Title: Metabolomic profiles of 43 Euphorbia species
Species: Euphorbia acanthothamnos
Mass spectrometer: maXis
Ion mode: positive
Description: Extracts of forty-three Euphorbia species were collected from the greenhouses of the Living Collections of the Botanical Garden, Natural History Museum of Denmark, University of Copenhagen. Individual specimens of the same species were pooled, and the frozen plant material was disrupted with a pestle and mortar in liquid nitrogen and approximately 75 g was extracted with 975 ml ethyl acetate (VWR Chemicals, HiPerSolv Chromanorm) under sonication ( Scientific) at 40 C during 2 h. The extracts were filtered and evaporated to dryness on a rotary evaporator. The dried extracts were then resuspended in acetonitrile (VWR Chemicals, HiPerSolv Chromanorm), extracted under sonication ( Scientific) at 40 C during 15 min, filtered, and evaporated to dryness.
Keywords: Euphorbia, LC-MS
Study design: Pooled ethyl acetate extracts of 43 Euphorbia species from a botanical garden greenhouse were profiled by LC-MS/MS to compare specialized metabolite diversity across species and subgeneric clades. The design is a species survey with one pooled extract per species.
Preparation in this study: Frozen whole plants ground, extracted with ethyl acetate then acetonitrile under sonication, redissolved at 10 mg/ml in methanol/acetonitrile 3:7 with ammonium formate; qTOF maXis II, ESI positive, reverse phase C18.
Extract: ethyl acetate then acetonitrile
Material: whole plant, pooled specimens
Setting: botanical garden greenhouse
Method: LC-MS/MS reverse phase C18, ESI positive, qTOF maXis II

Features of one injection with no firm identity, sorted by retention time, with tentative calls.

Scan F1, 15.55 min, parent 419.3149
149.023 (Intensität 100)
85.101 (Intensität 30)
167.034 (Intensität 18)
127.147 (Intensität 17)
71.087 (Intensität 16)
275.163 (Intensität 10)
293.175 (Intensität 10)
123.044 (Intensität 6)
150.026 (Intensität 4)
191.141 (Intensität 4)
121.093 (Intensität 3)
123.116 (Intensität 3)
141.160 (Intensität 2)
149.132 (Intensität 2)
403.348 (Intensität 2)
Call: [M+H]+ of C26H42O4; probably Diisononyl phthalate, CC(C)CCCCCCOC(=O)c1ccccc1C(=O)OCCCCCCC(C)C or a near isomer. Class: Benzene and substituted derivatives. Confidence 0.73.
Peak formulas, by exact mass: 275.163 = C17H23O3+ (loss of C9H20O); 167.034 = C8H7O4+; 149.023 = C8H5O3+; 127.147 = C9H19+; 123.044 = C7H7O2+; 85.101 = C6H13+
Structure candidates for C26H42O4 [M+H]+, most likely first: Diisononyl phthalate, CC(C)CCCCCCOC(=O)c1ccccc1C(=O)OCCCCCCC(C)C, p=0.73; Bis(3,5,5-trimethylhexyl) phthalate, CC(CCOC(=O)c1ccccc1C(=O)OCCC(C)CC(C)(C)C)CC(C)(C)C, p=0.08; none of these, p=0.19

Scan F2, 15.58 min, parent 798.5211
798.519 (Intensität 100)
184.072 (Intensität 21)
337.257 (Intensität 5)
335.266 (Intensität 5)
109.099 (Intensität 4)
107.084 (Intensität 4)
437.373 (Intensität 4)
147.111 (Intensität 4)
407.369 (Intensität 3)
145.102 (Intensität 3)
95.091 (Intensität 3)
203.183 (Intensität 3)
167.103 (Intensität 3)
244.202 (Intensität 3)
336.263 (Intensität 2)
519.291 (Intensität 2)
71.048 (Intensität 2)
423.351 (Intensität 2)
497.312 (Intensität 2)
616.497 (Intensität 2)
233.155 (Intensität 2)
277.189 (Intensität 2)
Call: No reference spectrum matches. No formula scored well. By mass alone: 147.111 C6H15N2O2+, 107.084 C8H11+.

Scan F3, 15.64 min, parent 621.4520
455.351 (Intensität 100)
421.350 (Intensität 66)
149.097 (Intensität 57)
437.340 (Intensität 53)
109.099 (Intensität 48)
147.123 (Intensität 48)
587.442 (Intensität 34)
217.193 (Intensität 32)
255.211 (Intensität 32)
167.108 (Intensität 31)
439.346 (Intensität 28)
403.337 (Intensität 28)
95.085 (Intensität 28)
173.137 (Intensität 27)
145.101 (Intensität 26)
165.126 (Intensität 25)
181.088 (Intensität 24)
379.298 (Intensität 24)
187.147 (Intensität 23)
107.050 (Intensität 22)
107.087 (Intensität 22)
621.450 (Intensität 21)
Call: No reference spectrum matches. No formula scored well. By mass alone: 147.123 C5H15N4O+, 95.085 C7H11+.
